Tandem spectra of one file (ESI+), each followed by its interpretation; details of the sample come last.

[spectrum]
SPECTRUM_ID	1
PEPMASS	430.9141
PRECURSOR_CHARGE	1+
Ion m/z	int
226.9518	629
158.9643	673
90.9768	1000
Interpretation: Reads as salt cluster ion (C6H6O12Na7+). Confidence 0.84. RT = 6.5 min

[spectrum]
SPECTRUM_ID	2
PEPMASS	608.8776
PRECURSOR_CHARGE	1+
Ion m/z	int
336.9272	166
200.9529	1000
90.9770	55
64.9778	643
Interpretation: Reads as inorganic or metal-containing ion. Confidence 0.80. RT = 6.5 min

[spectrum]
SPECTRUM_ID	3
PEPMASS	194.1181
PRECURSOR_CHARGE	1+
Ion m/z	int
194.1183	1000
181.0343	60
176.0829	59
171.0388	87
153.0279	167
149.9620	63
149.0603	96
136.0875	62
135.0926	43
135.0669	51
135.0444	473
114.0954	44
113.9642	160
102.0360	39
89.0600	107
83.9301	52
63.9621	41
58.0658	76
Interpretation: Precursor loses C2H7N to 149.0603, C3H9N to 135.0444. Ion C11H16NO2+, likely [M+H]+ of C11H15NO2; structure open. Confidence 0.82. RT = 6.5 min.
Chance of each structure for C11H15NO2 [M+H]+: 0.06 1,3-Benzodioxolylbutanamine, CCC(N)Cc1ccc2c(c1)OCO2; 0.04 CCC(N)Cc1ccc2cc1OCO2; 0.90 something else

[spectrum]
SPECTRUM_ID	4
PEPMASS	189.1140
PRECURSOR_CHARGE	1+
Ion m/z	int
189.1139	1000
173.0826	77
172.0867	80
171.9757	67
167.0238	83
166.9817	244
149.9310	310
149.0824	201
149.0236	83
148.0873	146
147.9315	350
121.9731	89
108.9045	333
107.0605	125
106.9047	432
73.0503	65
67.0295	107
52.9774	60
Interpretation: Precursor loses NH3 to 172.0867. Ion formula probably C10H13N4+. This ion alone may not settle the call. Much of the strong signal is not assigned to this ion. RT = 6.5 min

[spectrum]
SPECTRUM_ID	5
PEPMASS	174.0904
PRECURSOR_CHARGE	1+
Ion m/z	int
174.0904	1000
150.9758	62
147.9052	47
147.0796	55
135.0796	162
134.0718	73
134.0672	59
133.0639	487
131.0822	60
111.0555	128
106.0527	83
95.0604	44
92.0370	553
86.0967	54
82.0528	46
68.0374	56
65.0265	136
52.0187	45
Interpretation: Small ions: 86.0967 C5H12N+, 52.0187 C3H2N+. No formula scored well. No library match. RT = 6.5 min

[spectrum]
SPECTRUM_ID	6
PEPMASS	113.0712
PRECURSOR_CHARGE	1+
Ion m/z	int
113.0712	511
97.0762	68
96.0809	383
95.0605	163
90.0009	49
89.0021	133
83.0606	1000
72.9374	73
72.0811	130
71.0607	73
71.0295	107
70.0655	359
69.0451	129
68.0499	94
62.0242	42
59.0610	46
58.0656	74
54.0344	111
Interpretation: Precursor loses H2O to 95.0605, CH2O to 83.0606, HNCO to 70.0655. Ion C5H9N2O+, likely [M+H]+ of C5H8N2O; structure open. Confidence 0.75. RT = 6.5 min

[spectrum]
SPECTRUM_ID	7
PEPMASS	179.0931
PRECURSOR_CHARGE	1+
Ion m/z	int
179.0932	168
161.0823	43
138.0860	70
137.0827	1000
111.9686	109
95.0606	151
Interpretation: Precursor loses C2H2O to 137.0827. Ion C8H11N4O+, likely [M+H]+ of C8H10N4O; structure open. Confidence 0.82. RT = 6.5 min

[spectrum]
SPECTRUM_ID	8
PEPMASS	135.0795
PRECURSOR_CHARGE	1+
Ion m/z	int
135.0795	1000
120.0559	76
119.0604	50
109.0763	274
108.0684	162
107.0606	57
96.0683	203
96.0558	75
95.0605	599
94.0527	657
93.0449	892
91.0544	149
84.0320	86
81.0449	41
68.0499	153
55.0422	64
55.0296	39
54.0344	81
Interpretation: Precursor loses HCN to 108.0684. Small ions: 120.0559 C6H6N3+, 119.0604 C7H7N2+, 107.0606 C6H7N2+, 96.0558 C4H6N3+, 95.0605 C5H7N2+, 93.0449 C5H5N2+, 91.0544 C7H7+, 68.0499 C4H6N+. Possible markers: 91.0544 (benzyl or tropylium). No formula scored well. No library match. RT = 6.5 min

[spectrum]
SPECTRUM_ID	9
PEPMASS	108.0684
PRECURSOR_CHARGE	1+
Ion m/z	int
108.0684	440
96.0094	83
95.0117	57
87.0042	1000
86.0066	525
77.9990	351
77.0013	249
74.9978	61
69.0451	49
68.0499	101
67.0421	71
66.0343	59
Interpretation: Small ions: 68.0499 C4H6N+, 66.0343 C4H4N+. No formula scored well. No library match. RT = 6.6 min

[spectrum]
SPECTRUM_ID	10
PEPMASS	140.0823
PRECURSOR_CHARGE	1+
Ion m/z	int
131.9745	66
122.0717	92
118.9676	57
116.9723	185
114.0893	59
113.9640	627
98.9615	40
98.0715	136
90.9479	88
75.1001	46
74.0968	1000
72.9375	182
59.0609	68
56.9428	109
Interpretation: Precursor loses C2H2O to 98.0715. Composition C6H10N3O+; not identified further. This scan alone may not settle the call. RT = 6.6 min

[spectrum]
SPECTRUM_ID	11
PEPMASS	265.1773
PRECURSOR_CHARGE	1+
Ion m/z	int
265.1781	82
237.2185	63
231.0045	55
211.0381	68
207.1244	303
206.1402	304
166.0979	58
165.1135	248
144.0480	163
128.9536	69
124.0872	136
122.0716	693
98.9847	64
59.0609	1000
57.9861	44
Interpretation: Small ions: 124.0872 C6H10N3+, 122.0716 C6H8N3+, 59.0609 C2H7N2+. Ranked ion formulas (unconfirmed): C12H21N6O+, score 0.54. The first would be C12H20N6O as [M+H]+. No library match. RT = 6.6 min

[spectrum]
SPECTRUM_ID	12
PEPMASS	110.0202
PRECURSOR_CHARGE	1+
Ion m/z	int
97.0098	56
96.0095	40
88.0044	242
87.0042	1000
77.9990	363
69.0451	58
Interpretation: Reads as magnesium adduct ion (MgC2H4N3O+). Confidence 0.91. RT = 6.6 min

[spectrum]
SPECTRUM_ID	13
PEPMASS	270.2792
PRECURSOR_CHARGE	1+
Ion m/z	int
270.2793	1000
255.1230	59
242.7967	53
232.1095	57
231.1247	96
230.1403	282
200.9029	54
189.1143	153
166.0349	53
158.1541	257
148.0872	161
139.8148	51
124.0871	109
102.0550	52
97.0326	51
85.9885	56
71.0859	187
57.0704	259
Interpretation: Ion C17H36NO+, likely [M+H]+ of C17H35NO; structure open. RT = 6.6 min

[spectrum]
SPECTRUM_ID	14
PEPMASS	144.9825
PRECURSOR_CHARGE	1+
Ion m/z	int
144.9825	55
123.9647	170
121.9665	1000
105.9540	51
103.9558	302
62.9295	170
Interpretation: Reads as inorganic or metal-containing ion. Confidence 0.80. RT = 6.7 min

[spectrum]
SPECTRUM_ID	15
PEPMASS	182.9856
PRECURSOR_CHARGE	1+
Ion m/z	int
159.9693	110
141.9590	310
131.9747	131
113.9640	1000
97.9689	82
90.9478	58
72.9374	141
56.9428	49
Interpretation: Reads as inorganic or metal-containing ion. Confidence 0.80. RT = 6.7 min

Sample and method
Instrument: Q Exactive
Sample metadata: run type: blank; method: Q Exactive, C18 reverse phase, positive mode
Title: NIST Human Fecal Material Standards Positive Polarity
